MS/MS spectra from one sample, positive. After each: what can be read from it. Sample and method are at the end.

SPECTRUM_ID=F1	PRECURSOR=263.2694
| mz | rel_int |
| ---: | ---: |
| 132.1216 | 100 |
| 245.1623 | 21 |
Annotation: Ion formula probably C14H35N2O2+. A better scan would help confirm this. Some main peaks are unassigned, so the spectrum may be mixed. RT 13.4 min.

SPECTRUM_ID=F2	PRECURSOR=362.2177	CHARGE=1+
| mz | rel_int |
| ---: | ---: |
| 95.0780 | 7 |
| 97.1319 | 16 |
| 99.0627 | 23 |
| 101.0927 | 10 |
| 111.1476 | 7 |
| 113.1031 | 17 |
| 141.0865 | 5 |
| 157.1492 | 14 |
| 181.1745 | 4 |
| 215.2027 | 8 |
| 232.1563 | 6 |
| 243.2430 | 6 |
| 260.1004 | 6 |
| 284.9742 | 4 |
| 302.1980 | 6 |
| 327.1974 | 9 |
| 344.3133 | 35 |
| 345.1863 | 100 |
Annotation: Ion formula C17H32NO7+; adduct and structure open. A better scan would help confirm this. RT 13.5 min.

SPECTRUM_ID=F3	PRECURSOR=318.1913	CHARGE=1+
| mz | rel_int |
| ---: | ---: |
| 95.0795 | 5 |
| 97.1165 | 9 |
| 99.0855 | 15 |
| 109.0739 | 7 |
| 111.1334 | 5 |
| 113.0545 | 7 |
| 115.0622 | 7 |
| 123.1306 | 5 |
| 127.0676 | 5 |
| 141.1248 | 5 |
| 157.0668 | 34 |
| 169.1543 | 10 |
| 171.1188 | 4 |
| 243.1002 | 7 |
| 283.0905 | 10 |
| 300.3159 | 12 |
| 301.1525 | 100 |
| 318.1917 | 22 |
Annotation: Ion formula C15H28NO6+; adduct and structure open. A better scan would help confirm this. RT 13.5 min.

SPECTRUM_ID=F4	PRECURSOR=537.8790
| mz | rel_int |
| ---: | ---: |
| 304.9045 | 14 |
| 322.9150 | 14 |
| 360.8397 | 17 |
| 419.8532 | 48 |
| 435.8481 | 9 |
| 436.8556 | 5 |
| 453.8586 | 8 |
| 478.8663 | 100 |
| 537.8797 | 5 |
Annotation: Reads as inorganic or metal-containing ion. (p = 0.80). RT 13.5 min.

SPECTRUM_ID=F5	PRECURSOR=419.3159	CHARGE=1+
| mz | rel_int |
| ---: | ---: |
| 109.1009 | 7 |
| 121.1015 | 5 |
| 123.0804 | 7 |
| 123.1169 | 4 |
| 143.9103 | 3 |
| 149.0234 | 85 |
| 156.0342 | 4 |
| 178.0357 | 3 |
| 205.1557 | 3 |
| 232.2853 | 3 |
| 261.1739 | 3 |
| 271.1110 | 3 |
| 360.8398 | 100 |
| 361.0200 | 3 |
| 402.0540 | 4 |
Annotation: Likely formula C26H42O4 ([M+H]+, ion C26H43O4+). RT 13.5 min.

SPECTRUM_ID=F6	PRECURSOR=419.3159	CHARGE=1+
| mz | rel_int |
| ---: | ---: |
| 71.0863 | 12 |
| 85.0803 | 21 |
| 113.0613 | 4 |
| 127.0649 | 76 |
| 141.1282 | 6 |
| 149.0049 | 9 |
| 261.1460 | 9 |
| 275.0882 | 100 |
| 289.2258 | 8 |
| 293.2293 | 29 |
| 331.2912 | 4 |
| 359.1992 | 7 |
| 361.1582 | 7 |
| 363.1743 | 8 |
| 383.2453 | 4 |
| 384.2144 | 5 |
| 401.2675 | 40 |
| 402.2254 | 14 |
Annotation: Ion formula probably C26H43O4+. Some main peaks are unassigned, so the spectrum may be mixed. RT 13.5 min.

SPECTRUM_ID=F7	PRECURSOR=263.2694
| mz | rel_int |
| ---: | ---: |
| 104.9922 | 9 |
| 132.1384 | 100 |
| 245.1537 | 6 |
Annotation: Ion formula probably C14H35N2O2+. (p = 0.74). RT 13.5 min.

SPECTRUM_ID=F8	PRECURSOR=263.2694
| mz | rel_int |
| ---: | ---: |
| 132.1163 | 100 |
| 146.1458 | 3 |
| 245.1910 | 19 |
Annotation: Ion formula probably C14H35N2O2+. A better scan would help confirm this. Some main peaks are unassigned, so the spectrum may be mixed. RT 13.5 min.

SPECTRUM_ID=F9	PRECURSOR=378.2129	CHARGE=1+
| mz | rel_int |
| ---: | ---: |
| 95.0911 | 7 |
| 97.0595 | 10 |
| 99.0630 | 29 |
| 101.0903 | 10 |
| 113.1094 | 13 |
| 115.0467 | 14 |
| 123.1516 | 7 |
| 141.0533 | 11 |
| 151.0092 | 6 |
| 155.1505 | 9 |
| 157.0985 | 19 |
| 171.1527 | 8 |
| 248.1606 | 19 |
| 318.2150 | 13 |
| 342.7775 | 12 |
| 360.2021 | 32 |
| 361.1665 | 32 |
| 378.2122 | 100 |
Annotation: Precursor loses H2O to 360.2021. Ion formula probably C17H32NO8+. A better scan would help confirm this. RT 13.6 min.

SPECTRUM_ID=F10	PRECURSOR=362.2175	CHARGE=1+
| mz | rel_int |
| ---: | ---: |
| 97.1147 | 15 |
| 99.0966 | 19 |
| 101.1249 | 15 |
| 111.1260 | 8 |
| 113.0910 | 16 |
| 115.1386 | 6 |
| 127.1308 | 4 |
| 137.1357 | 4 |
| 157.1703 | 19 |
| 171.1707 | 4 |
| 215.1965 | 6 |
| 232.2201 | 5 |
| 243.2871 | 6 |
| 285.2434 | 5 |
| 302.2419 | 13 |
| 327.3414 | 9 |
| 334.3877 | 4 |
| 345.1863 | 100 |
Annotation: Ion formula C17H32NO7+; adduct and structure open. A better scan would help confirm this. RT 13.6 min.

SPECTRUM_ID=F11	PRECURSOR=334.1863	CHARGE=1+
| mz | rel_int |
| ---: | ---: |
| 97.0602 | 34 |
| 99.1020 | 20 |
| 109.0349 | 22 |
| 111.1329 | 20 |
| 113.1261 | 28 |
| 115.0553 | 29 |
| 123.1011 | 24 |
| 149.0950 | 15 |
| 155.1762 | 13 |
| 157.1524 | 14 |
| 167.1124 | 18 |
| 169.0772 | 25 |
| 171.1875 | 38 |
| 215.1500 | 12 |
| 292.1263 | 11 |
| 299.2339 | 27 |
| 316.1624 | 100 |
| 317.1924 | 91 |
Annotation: Ion formula C15H28NO7+; adduct and structure open. A better scan would help confirm this. RT 13.6 min.

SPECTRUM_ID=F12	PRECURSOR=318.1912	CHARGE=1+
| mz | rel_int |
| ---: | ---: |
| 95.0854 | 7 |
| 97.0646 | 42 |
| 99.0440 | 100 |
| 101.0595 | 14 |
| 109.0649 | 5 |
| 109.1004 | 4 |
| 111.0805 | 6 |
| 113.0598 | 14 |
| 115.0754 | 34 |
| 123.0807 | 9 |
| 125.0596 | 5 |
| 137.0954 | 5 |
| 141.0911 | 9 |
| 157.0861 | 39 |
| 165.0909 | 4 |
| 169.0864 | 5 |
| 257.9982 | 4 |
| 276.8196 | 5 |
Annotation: Likely formula C15H24O6 ([M+NH4]+, ion C15H28NO6+). (p = 0.87). RT 13.6 min.
Ranked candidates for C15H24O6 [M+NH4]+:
- CC=COC1C(C2COC(C)(C)O2)OC2OC(C)(C)OC21, p=11%
- none of these, p=89%

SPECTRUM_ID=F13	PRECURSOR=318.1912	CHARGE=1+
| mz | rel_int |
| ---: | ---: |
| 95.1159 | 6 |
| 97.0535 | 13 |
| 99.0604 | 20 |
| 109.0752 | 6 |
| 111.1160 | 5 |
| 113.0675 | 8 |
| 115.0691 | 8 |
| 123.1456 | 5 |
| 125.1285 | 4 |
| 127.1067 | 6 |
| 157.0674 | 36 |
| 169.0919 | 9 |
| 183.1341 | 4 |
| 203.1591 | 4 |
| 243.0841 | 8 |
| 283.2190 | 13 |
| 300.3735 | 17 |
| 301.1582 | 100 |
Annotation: Ion formula C15H28NO6+; adduct and structure open. A better scan would help confirm this. Some main peaks are unassigned, so the spectrum may be mixed. RT 13.6 min.

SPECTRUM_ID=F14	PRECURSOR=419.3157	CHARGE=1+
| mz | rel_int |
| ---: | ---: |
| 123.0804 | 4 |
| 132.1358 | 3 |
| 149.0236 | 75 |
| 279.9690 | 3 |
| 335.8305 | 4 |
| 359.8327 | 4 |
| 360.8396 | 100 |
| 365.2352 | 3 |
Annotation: Likely formula C26H42O4 ([M+H]+, ion C26H43O4+). RT 13.7 min.

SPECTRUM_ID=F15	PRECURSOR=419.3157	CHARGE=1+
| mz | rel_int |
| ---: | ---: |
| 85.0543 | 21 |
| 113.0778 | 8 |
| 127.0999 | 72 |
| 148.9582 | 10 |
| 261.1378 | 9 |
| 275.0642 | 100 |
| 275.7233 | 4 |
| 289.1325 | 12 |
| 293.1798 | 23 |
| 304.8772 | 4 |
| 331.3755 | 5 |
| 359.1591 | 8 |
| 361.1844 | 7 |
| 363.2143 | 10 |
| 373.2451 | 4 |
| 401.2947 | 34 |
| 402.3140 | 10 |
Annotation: Ion formula C26H43O4+; adduct and structure open. A better scan would help confirm this. Some main peaks are unassigned, so the spectrum may be mixed. RT 13.7 min.

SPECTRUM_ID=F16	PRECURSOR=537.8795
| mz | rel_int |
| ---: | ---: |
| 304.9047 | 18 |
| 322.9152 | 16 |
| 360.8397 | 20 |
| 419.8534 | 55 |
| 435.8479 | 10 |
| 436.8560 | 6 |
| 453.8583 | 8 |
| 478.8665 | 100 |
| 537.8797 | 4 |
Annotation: Reads as inorganic or metal-containing ion. (p = 0.80). RT 13.7 min.

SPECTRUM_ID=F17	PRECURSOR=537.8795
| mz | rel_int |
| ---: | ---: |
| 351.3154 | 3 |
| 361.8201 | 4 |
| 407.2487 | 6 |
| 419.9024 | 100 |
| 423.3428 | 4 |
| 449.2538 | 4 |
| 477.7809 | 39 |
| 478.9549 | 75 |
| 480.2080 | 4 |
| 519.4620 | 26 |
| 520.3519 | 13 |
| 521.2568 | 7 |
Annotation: Reads as inorganic or metal-containing ion. A better scan would help confirm this. (p = 0.78). RT 13.7 min.

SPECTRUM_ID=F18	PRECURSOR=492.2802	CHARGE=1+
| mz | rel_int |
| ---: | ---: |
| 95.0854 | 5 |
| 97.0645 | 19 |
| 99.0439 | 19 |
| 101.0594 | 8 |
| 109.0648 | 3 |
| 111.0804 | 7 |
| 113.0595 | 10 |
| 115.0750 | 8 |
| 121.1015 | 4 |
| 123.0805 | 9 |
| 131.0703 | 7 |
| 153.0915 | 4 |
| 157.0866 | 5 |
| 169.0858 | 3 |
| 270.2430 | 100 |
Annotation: Low-mass fragments fit 157.0866 C8H13O3+, 131.0703 C6H11O3+, 123.0805 C8H11O+, 113.0595 C6H9O2+, 111.0804 C7H11O+, 99.0439 C5H7O2+, 97.0645 C6H9O+. Formula candidates: C23H42NO10+ (score 0.80, explains 85%). If right, neutral C23H38O10, [M+NH4]+. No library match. RT 13.7 min.

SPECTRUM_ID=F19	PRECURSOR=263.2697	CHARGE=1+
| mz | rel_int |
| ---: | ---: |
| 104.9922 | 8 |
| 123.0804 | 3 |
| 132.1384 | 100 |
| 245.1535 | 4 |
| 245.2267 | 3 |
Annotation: Ion formula probably C14H35N2O2+. (p = 0.74). RT 13.7 min.

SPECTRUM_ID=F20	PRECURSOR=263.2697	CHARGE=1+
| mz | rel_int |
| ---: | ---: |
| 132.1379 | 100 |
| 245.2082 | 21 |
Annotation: Ion formula probably C14H35N2O2+. A better scan would help confirm this. (p = 0.73). RT 13.7 min.

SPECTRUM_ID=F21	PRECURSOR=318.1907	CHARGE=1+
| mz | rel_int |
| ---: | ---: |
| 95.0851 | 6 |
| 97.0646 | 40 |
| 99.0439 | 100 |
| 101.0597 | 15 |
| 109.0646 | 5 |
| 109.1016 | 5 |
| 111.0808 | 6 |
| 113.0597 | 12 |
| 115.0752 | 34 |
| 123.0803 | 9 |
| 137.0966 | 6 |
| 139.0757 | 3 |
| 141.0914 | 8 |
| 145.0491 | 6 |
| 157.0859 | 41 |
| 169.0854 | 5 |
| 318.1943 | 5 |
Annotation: Likely formula C15H24O6 ([M+NH4]+, ion C15H28NO6+). (p = 0.88). RT 13.8 min.
Ranked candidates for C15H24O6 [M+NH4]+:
- CC=COC1C(C2COC(C)(C)O2)OC2OC(C)(C)OC21, p=11%
- none of these, p=89%

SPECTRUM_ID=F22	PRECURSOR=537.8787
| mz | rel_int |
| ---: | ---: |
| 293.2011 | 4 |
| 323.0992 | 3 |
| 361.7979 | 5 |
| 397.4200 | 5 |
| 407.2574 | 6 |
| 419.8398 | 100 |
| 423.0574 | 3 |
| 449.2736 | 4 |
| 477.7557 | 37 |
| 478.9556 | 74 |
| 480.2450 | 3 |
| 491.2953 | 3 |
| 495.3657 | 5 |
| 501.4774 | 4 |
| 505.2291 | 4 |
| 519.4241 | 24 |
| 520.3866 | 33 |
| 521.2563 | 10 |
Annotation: Reads as inorganic or metal-containing ion. A better scan would help confirm this. (p = 0.78). RT 13.9 min.

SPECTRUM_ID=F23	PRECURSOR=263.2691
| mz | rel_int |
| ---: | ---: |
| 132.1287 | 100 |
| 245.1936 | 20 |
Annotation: Ion formula probably C14H35N2O2+. A better scan would help confirm this. Some main peaks are unassigned, so the spectrum may be mixed. RT 13.9 min.

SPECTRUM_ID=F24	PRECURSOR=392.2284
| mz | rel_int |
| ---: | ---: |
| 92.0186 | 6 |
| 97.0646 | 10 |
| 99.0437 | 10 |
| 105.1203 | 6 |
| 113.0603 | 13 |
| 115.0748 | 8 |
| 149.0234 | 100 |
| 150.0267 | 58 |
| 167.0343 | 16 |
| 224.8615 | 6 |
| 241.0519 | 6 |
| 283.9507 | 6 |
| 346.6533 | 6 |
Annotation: Low-mass fragments fit 113.0603 C6H9O2+, 97.0646 C6H9O+. Formula: undetermined. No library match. RT 13.9 min.

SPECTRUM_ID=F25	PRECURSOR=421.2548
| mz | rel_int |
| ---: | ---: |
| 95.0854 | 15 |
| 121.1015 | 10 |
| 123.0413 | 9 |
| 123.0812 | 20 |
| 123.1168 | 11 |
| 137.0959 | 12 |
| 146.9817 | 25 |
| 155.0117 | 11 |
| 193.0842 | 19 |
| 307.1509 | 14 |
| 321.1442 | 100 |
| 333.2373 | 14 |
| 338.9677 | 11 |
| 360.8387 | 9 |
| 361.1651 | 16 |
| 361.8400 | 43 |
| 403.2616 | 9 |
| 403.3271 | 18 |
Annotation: Low-mass fragments fit 137.0959 C9H13O+, 123.1168 C9H15+, 123.0812 C8H11O+, 121.1015 C9H13+, 95.0854 C7H11+. Formula: undetermined. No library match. RT 14.0 min.

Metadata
Organism: Homo sapiens
Instrument: LTQ Velos ETD
Method: LC-MS/MS lipidomics positive mode
Clinical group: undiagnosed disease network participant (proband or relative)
Material: blood plasma
Project: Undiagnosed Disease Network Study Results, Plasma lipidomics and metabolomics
